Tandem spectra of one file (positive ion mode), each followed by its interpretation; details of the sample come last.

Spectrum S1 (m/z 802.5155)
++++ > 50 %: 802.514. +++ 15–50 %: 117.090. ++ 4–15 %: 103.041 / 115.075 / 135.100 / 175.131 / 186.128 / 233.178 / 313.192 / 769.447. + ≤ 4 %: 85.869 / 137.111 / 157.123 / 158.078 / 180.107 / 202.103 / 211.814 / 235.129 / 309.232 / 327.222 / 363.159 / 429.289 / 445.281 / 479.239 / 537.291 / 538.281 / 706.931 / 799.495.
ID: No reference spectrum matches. No formula scored well. By mass alone: 157.123 C9H17O2+. Retention 8.2 min.

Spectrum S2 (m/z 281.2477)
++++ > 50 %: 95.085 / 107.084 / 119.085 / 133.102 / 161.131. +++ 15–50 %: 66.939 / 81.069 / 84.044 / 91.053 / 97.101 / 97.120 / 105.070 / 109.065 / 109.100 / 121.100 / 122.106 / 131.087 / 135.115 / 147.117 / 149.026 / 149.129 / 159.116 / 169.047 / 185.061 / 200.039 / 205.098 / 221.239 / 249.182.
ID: Composition C18H33O2+; not identified further. Retention 5.5 min.

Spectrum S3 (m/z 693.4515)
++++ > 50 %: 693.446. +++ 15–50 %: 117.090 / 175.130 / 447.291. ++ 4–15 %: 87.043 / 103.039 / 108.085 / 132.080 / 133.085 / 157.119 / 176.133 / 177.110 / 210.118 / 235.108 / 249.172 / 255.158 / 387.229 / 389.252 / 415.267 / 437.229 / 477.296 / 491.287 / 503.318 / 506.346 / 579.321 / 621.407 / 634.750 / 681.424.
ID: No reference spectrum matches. No formula scored well. By mass alone: 132.080 C9H10N+, 103.039 C4H7O3+. Retention 9.0 min.

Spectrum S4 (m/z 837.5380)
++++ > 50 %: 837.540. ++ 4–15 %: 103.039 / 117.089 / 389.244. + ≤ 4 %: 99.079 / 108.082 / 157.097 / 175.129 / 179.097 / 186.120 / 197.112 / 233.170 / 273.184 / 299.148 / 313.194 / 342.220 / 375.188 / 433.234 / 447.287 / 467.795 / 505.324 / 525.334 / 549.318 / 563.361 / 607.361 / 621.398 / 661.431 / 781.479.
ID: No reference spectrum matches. No formula scored well. By mass alone: 157.097 C7H13N2O2+, 103.039 C4H7O3+. Retention 9.2 min.

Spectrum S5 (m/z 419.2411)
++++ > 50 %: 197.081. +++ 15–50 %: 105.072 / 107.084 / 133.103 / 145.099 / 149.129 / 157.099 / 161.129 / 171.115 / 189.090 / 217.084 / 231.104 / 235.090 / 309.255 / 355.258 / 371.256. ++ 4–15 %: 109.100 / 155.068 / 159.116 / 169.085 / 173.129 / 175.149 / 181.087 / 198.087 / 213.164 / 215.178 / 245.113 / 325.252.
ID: Best ion formula, uncertain: C24H35O6+. This scan alone may not settle the call. Retention 6.9 min.

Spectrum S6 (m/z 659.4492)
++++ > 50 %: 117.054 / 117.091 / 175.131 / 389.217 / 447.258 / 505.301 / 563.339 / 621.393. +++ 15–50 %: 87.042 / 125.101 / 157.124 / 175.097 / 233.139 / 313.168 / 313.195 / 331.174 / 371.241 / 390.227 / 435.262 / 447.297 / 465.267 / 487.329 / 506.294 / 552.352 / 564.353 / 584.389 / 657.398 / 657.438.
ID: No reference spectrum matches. No formula scored well. By mass alone: 117.091 C6H13O2+, 117.054 C5H9O3+. Retention 8.4 min.

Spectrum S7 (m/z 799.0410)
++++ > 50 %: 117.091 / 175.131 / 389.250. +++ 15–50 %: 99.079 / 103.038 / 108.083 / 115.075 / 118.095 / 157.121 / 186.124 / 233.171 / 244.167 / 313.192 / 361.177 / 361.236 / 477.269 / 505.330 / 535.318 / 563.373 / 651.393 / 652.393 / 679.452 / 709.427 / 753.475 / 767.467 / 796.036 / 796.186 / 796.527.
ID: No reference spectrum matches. No formula scored well. By mass alone: 117.091 C6H13O2+, 103.038 C4H7O3+. Retention 8.9 min.

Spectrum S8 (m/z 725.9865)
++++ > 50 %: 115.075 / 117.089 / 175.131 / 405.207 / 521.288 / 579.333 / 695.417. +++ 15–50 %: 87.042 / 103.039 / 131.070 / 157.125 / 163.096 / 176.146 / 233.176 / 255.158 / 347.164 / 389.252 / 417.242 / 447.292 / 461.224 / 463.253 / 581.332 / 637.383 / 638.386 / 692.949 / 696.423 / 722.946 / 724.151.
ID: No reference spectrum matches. No formula scored well. By mass alone: 131.070 C6H11O3+, 115.075 C6H11O2+, 103.039 C4H7O3+. Retention 8.3 min.

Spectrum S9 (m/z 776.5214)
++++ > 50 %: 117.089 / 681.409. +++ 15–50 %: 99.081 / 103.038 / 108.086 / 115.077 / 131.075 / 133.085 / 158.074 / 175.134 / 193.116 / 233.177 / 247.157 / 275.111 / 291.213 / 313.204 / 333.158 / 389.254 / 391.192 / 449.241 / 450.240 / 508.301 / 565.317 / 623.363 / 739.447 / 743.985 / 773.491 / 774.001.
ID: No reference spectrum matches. No formula scored well. By mass alone: 103.038 C4H7O3+, 99.081 C6H11O+. Retention 8.5 min.

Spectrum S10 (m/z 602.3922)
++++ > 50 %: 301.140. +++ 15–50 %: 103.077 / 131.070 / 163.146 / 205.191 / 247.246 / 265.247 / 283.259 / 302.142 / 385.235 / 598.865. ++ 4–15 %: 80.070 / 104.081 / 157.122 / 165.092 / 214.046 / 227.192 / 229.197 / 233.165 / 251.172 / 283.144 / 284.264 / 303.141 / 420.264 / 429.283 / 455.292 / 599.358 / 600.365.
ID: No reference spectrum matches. No formula scored well. By mass alone: 157.122 C9H17O2+, 131.070 C6H11O3+, 104.081 C3H10N3O+. Retention 7.2 min.

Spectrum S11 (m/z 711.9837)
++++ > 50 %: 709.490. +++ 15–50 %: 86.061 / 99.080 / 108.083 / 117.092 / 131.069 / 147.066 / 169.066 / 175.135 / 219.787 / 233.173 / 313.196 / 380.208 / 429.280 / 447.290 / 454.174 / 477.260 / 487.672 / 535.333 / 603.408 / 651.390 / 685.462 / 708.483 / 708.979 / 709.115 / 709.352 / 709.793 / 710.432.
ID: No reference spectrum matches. No formula scored well. By mass alone: 147.066 C7H7N4+. Retention 8.4 min.

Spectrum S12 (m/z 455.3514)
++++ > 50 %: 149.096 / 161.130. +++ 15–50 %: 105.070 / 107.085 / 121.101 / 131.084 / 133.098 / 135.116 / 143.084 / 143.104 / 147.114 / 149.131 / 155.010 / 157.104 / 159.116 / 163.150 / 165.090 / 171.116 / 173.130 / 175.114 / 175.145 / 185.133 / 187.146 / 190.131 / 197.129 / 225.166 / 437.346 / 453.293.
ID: Composition C30H47O3+; not identified further. Much of the strong signal is not assigned to this ion. Retention 6.6 min.

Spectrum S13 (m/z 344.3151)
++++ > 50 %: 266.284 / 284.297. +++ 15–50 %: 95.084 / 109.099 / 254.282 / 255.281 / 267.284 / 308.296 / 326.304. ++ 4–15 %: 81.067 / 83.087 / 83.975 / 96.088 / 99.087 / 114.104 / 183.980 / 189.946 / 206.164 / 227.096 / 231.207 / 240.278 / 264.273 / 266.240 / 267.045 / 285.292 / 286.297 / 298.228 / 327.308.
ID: A weak lead: Cer 20:0;O2, C20H41NO3, [M+H]+. Retention 7.3 min.

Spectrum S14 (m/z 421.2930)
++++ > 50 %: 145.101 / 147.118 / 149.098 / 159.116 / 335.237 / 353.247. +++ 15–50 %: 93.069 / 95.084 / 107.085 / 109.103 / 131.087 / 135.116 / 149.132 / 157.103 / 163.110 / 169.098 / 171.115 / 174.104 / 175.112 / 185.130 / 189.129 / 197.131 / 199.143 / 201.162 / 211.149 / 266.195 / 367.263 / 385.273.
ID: Best ion formula, uncertain: C25H41O5+. Another ion of the same compound would help confirm this. Retention 6.2 min.

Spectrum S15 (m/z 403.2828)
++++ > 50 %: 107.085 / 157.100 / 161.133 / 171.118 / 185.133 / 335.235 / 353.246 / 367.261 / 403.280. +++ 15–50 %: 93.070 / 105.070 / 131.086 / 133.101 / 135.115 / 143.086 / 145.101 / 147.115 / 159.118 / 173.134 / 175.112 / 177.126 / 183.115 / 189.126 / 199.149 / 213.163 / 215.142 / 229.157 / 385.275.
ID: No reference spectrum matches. No formula scored well. Losses from the precursor: 2 H2O to 367.261. By mass alone: 161.133 C12H17+, 157.100 C12H13+, 145.101 C11H13+, 133.101 C10H13+, 131.086 C10H11+, 105.070 C8H9+, 93.070 C7H9+. Retention 6.1 min.

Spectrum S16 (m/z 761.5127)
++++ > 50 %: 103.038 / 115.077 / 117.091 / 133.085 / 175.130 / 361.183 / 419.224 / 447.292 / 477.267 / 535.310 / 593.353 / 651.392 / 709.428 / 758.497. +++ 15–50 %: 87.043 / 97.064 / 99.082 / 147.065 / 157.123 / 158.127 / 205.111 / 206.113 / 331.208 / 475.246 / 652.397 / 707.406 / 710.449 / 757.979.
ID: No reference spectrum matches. No formula scored well. By mass alone: 157.123 C9H17O2+, 103.038 C4H7O3+, 87.043 C4H7O2+. Retention 8.7 min.

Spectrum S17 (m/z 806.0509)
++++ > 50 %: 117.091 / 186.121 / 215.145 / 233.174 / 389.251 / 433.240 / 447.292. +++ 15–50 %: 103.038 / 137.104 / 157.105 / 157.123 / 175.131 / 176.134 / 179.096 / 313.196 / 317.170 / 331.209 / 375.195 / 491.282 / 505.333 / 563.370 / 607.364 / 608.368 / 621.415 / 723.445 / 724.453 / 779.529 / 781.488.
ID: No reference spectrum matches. No formula scored well. By mass alone: 103.038 C4H7O3+. Retention 9.0 min.

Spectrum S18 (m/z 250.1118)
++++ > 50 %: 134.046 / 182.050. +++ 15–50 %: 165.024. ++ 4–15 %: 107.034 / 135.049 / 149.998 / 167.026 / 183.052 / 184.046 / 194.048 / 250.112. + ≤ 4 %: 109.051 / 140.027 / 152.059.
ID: Best ion formula, uncertain: C11H16N5S+. This scan alone may not settle the call. Retention 4.5 min.

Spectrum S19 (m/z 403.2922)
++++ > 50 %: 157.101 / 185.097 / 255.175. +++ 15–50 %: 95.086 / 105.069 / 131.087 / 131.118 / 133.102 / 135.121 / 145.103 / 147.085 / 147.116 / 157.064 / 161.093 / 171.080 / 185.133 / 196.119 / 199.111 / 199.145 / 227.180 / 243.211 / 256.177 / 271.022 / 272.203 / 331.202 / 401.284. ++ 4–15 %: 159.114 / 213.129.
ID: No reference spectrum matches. No formula scored well. By mass alone: 157.101 C12H13+, 147.116 C11H15+, 133.102 C10H13+, 131.118 C6H15N2O+, 105.069 C8H9+, 95.086 C7H11+. Retention 6.4 min.

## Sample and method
Organism: Mus musculus
MS platform: maXis
Method: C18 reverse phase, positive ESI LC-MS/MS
Time: day after treatment: d16
Treatment stage: Post-treatment
Treatment: drinking water only (control)
Material: feces
Repository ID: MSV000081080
